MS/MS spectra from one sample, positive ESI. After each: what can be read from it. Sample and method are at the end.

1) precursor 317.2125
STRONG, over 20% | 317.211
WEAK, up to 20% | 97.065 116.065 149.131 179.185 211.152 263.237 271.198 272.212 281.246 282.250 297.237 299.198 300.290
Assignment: Ion formula probably C20H29O3+. This scan alone may not settle the call. Elutes at 5.3 min.

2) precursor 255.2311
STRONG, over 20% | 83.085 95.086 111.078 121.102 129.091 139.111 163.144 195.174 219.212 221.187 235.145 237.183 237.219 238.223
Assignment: The ion is C16H31O2+. Elutes at 5.5 min.

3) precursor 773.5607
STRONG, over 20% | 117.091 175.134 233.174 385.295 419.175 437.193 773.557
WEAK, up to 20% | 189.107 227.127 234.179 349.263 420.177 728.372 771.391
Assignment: Ion formula probably C39H81O14+. This scan alone may not settle the call. Elutes at 5.6 min.

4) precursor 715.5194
STRONG, over 20% | 117.090 [C6H13O2+] 175.133 [C9H19O3+] 233.174 [C12H25O4+] 291.214 715.524 [C36H75O13+ (precursor)]
WEAK, up to 20% | 115.072 118.095 125.095 [C8H13O+] 176.133 234.179 349.267 407.301 [C21H43O7+] 541.337 581.375
Assignment: Tentatively PPG (12), CC(O)COC(C)COC(C)COC(C)COC(C)COC(C)COC(C)COC(C)COC(C)COC(C)COC(C)COC(C)CO or a related isomer (C36H74O13, [M+H]+). This scan alone may not settle the call. Elutes at 5.4 min.
Possible structures for C36H74O13 [M+H]+ (probability): PPG (12), CC(O)COC(C)COC(C)COC(C)COC(C)COC(C)COC(C)COC(C)COC(C)COC(C)COC(C)COC(C)CO, p=0.42 | none of these, p=0.58

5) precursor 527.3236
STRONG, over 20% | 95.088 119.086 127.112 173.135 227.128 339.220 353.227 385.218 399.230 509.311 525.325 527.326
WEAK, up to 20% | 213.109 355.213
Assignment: Fragments with one fitting formula: 127.112 C8H15O+, 119.086 C9H11+. Formula: undetermined. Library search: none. Elutes at 5.2 min.

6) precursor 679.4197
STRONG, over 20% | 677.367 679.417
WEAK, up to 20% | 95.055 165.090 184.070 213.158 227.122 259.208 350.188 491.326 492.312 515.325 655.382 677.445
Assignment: Ion formula probably C39H60NaO8+. This scan alone may not settle the call. Elutes at 5.6 min.

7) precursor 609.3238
STRONG, over 20% | 609.323 [C30H50NaO11+ (precursor)]
WEAK, up to 20% | 125.096 [C8H13O+] 151.109 [C8H16NaO+] 161.100 185.081 [C9H13O4+] 241.144 [C13H21O4+] 245.150 [C14H22NaO2+] 364.246 401.248 421.220 [C21H34NaO7+ loss of C9H16O4] 422.231 [C23H34O7+•] 437.213 [C21H34NaO8+ loss of C9H16O3] 606.391 607.351
Assignment: Ion formula probably C30H50NaO11+. Another ion of the same compound would help confirm this. Elutes at 5.4 min.

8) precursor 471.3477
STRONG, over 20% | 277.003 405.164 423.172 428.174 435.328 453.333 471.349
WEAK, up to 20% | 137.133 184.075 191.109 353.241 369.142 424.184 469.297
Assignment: Ion formula probably C30H47O4+. Much of the strong signal is not assigned to this ion. Elutes at 5.4 min.

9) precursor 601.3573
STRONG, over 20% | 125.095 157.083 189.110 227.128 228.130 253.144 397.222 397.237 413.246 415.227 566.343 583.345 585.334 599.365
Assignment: Losses from the precursor: H2O to 583.345. Formula: undetermined. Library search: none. Elutes at 5.3 min.

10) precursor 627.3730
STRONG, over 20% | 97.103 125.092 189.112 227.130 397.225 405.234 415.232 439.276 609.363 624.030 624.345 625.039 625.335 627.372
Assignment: Losses from the precursor: H2O to 609.363. Formula: undetermined. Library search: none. Elutes at 5.5 min.

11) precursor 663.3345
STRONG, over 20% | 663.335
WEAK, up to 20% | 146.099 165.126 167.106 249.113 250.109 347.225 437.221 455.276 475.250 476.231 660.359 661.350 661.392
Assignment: Ion formula probably C33H52NaO12+. This scan alone may not settle the call. Elutes at 5.4 min.

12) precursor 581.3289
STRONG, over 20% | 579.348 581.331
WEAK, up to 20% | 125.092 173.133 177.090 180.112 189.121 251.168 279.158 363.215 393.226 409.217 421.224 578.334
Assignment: Fragments with one fitting formula: 173.133 C13H17+. Formula: undetermined. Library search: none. Elutes at 5.3 min.

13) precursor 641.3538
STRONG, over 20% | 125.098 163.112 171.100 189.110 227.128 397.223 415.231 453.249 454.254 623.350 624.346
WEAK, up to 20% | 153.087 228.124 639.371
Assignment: Fragments with one fitting formula: 163.112 C11H15O+. Formula: undetermined. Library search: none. Elutes at 5.4 min.

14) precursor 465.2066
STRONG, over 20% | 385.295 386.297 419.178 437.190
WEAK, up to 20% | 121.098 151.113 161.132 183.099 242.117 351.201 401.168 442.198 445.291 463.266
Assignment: Fragments with one fitting formula: 161.132 C12H17+. Formula: undetermined. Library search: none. Elutes at 5.5 min.

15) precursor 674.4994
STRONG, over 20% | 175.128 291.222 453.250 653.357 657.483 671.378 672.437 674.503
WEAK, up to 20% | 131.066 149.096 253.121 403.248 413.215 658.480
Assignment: Formula: undetermined. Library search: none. Elutes at 5.2 min.

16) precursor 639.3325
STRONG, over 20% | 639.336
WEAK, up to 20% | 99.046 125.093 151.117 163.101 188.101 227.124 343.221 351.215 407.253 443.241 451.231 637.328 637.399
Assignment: Ion formula probably C31H52NaO12+. This scan alone may not settle the call. Elutes at 5.2 min.

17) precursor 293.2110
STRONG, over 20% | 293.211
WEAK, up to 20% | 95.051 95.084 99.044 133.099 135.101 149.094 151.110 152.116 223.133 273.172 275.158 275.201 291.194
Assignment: Ion formula probably C18H29O3+. Elutes at 5.4 min.

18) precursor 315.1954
STRONG, over 20% | 187.112 [C13H15O+ loss of C7H12O2] 315.196 [C20H27O3+ (precursor)]
WEAK, up to 20% | 109.101 [C8H13+] 125.097 [C8H13O+ loss of C12H14O2] 131.085 [C10H11+ loss of C10H16O3] 147.113 172.089 188.115 199.113 [C14H15O+ loss of C6H12O2] 213.128 [C15H17O+ loss of C5H10O2] 227.141 227.180 [C17H23+ loss of C3H4O3] 269.188 295.224
Assignment: Tentatively CC(C)c1ccc2c(c1)C(=O)CC1C(C)(C(=O)O)CCCC21C or a related isomer (C20H26O3, [M+H]+). Elutes at 5.5 min.
Possible structures for C20H26O3 [M+H]+ (probability): CC(C)c1ccc2c(c1)C(=O)CC1C(C)(C(=O)O)CCCC21C, p=0.43 | CC(C)c1ccc2c(c1)C(=O)C(O)C1C(C)(C=O)CCCC21C, p=0.05 | none of these, p=0.52

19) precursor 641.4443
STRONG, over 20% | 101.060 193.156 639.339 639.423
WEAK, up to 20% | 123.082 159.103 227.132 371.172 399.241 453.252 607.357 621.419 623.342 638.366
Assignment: Ion formula probably C32H65O12+. This scan alone may not settle the call. Much of the strong signal is not assigned to this ion. Elutes at 5.6 min.

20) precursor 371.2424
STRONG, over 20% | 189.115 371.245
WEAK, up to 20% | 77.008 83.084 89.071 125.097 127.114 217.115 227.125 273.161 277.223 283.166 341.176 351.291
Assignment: Fragments with one fitting formula: 125.097 C8H13O+, 89.071 C3H9N2O+. Formula: undetermined. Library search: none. Elutes at 5.4 min.

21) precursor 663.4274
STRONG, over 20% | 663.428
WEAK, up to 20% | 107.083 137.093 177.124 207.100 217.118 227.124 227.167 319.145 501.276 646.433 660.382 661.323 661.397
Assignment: Ion formula probably C32H64NaO12+. Another ion of the same compound would help confirm this. Elutes at 5.6 min.

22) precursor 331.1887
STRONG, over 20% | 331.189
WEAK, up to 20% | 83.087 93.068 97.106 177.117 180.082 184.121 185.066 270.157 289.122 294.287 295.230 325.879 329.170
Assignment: Ion formula probably C20H27O4+. This scan alone may not settle the call. Elutes at 5.2 min.

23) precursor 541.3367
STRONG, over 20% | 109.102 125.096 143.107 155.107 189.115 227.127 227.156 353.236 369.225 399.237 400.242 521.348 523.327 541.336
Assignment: Losses from the precursor: H2O to 523.327. Fragments with one fitting formula: 155.107 C9H15O2+, 143.107 C8H15O2+, 125.096 C8H13O+. Formula: undetermined. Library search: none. Elutes at 5.3 min.

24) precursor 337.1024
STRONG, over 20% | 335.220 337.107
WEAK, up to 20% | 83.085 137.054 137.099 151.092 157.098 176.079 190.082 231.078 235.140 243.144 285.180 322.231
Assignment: Fragments with one fitting formula: 83.085 C6H11+. Formula: undetermined. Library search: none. Elutes at 5.2 min.

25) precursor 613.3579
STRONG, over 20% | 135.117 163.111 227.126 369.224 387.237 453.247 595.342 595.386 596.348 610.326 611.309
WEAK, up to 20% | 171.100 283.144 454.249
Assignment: Fragments with one fitting formula: 135.117 C10H15+. Formula: undetermined. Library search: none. Elutes at 5.3 min.

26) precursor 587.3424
STRONG, over 20% | 125.095 171.102 [C9H15O3+] 189.112 [C9H17O4+] 227.129 [C12H19O4+] 381.235 397.227 399.238 [C21H35O7+ loss of C9H16O4] 415.234 [C21H35O8+ loss of C9H16O3] 569.331 [C30H49O10+ loss of H2O] 570.336 587.341 [C30H51O11+ (precursor)]
WEAK, up to 20% | 228.133 400.238 403.245
Assignment: Ion formula probably C30H51O11+. Elutes at 5.4 min.

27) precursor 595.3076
STRONG, over 20% | 595.308 [C30H44N4NaO7+ (precursor)]
WEAK, up to 20% | 125.099 189.113 [C10H13N4+] 211.094 [C9H16NaO4+] 227.129 [C13H15N4+] 353.148 385.217 [C27H29O2+] 393.193 [C22H25N4O3+] 407.205 423.203 [C23H27N4O4+ loss of C7H17NaO3] 437.220 592.304 592.388 593.330
Assignment: Ion formula probably C30H44N4NaO7+. Another ion of the same compound would help confirm this. Elutes at 5.2 min.

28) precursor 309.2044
STRONG, over 20% | 193.122 [C12H17O2+ loss of C6H12O2]
WEAK, up to 20% | 97.065 [C6H9O+] 123.040 167.113 179.111 181.122 [C11H17O2+ loss of C7H12O2] 193.081 194.128 229.162 274.215 290.177 291.195 [C18H27O3+ loss of H2O] 293.213 307.221
Assignment: The ion is C18H29O4+. This scan alone may not settle the call. Elutes at 5.6 min.

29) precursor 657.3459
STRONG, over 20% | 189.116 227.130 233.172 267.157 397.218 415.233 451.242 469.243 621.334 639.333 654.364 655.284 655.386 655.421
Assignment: Ion formula probably C31H54NaO13+. Another ion of the same compound would help confirm this. Elutes at 5.3 min.
